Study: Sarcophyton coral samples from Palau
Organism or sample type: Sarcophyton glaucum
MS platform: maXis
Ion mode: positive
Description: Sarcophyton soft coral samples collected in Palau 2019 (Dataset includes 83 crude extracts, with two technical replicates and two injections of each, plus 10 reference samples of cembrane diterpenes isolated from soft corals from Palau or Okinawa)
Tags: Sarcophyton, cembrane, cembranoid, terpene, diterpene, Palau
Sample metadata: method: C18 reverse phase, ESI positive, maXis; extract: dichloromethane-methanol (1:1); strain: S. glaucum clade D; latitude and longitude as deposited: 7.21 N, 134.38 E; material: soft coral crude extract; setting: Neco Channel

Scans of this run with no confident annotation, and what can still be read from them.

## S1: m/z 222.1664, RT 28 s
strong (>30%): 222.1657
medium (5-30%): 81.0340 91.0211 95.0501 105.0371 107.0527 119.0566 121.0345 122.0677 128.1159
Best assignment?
No confident formula. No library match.

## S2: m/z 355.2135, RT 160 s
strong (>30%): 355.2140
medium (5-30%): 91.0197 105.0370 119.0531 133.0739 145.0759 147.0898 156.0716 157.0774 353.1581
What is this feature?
No confident formula. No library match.

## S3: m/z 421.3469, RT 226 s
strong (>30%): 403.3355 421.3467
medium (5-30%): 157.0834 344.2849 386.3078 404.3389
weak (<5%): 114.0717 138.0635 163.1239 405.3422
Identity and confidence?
Neutral losses: H2O to 403.3355. Formula candidates: C30H45O+ 0.36. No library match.

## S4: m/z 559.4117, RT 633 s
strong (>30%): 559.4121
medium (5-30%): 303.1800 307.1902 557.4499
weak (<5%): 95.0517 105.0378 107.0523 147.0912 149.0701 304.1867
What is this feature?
No confident formula. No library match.
